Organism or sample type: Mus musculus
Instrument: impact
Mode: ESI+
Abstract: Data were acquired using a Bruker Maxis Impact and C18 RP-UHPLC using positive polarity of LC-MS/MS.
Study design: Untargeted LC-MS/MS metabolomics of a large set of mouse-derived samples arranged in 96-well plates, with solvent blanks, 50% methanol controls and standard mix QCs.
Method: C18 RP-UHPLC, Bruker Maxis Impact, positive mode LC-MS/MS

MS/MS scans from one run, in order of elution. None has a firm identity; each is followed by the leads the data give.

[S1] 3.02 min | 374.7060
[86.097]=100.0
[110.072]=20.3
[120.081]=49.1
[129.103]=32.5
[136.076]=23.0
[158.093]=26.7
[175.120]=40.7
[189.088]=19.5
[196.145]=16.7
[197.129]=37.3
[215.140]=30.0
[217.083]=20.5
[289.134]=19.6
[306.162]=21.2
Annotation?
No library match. No formula scored well. By mass alone: 86.097 C5H12N+. Often a marker: 86.097 (leucine or isoleucine immonium); isomers are possible.

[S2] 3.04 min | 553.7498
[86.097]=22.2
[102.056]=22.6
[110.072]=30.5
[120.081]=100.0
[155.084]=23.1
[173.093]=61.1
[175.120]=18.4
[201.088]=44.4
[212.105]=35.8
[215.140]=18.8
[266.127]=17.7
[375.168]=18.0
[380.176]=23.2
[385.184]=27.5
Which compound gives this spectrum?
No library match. No formula scored well. By mass alone: 102.056 C4H8NO2+, 86.097 C5H12N+. Often a marker: 86.097 (leucine or isoleucine immonium); isomers are possible.

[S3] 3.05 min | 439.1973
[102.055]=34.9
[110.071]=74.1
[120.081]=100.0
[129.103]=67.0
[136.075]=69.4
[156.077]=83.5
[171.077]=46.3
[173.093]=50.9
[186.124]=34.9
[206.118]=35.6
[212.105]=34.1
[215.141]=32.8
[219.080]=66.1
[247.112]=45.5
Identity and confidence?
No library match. No formula scored well. By mass alone: 102.055 C4H8NO2+.

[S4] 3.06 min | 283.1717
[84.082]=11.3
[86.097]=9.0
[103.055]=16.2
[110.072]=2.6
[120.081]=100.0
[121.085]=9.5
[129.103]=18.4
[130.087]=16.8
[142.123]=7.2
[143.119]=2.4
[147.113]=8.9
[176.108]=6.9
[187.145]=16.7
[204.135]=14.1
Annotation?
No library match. No formula scored well. By mass alone: 103.055 C8H7+.

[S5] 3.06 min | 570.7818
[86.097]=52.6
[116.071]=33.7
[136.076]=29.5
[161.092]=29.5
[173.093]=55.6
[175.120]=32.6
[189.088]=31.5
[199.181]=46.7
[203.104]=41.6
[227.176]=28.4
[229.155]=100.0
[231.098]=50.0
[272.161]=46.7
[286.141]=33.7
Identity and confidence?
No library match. No formula scored well. By mass alone: 161.092 C6H13N2O3+, 116.071 C5H10NO2+, 86.097 C5H12N+. Often a marker: 86.097 (leucine or isoleucine immonium); isomers are possible.

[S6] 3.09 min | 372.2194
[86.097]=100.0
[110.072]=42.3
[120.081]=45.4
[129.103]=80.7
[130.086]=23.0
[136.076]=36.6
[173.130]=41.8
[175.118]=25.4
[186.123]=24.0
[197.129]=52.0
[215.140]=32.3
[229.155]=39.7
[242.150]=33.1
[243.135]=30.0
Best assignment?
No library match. No formula scored well. By mass alone: 86.097 C5H12N+. Often a marker: 86.097 (leucine or isoleucine immonium); isomers are possible.

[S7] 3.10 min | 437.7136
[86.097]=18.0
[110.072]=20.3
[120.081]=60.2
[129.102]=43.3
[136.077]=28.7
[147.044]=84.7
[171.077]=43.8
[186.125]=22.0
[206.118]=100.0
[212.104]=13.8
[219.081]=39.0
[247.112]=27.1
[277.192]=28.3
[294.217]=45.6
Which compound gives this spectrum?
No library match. No formula scored well. By mass alone: 86.097 C5H12N+. Often a marker: 86.097 (leucine or isoleucine immonium); isomers are possible.

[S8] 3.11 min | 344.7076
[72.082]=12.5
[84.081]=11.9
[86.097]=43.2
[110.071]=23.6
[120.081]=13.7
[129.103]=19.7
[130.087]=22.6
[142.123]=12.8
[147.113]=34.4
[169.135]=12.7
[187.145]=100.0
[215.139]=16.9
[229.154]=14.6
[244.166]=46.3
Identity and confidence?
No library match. No formula scored well. By mass alone: 86.097 C5H12N+, 84.081 C5H10N+, 72.082 C4H10N+. Often a marker: 86.097 (leucine or isoleucine immonium); isomers are possible.

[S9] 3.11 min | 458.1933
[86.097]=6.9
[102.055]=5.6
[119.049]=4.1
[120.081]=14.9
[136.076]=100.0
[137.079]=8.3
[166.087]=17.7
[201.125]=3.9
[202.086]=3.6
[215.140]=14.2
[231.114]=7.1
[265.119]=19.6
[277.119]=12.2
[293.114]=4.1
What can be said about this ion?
Fragments: 265.119 C13H17N2O4+, 215.140 C10H19N2O3+, 166.087 C9H12NO2+. Tentatively Tyr-Glu-Phe, NC(Cc1ccc(O)cc1)C(=O)NC(CCC(=O)O)C(=O)NC(Cc1ccccc1)C(=O)O or a related isomer (C23H27N3O7, [M+H]+).
Candidates for C23H27N3O7 [M+H]+, with the chance of each: Tyr-Glu-Phe, NC(Cc1ccc(O)cc1)C(=O)NC(CCC(=O)O)C(=O)NC(Cc1ccccc1)C(=O)O (0.63); Tyr-Phe-Glu, NC(Cc1ccc(O)cc1)C(=O)NC(Cc1ccccc1)C(=O)NC(CCC(=O)O)C(=O)O (0.04); none of these (0.33)

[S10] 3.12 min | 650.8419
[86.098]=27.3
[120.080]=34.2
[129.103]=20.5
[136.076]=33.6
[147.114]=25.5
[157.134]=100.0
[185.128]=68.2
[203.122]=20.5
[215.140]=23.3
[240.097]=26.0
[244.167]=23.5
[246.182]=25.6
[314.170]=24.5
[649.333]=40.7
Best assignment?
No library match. No formula scored well. By mass alone: 86.098 C5H12N+. Often a marker: 86.098 (leucine or isoleucine immonium); isomers are possible.

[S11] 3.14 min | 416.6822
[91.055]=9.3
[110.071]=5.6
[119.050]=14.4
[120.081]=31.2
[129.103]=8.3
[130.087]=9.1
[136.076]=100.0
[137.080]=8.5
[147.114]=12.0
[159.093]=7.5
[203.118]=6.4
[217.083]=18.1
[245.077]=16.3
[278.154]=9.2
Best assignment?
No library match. No formula scored well. By mass alone: 159.093 C10H11N2+, 91.055 C7H7+.

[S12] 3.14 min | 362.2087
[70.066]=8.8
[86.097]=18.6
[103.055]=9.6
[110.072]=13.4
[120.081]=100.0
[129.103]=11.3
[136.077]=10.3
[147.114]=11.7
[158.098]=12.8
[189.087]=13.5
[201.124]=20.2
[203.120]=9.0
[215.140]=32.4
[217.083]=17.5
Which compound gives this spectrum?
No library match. Formula candidates: C19H28N3O4+ (87% of fragment height). By mass alone: 158.098 C11H12N+, 103.055 C8H7+, 86.097 C5H12N+, 70.066 C4H8N+. Often a marker: 86.097 (leucine or isoleucine immonium); isomers are possible.

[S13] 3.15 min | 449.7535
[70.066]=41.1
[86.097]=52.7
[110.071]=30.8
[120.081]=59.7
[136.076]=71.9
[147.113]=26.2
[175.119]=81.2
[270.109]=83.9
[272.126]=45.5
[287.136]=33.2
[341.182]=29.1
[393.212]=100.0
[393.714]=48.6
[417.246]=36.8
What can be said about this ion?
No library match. No formula scored well. By mass alone: 86.097 C5H12N+, 70.066 C4H8N+. Often a marker: 86.097 (leucine or isoleucine immonium), 70.066 (proline immonium); isomers are possible.

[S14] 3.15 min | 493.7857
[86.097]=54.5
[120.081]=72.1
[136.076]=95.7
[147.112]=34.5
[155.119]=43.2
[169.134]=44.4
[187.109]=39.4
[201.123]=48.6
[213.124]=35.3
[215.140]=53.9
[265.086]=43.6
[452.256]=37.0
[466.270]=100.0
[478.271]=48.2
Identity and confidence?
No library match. No formula scored well. By mass alone: 86.097 C5H12N+. Often a marker: 86.097 (leucine or isoleucine immonium); isomers are possible.

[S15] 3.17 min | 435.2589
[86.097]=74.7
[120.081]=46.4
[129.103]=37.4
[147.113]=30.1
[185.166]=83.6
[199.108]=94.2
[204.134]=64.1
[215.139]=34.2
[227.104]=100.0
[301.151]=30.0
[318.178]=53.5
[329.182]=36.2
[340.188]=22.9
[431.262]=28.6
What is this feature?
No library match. No formula scored well. By mass alone: 86.097 C5H12N+. Often a marker: 86.097 (leucine or isoleucine immonium); isomers are possible.
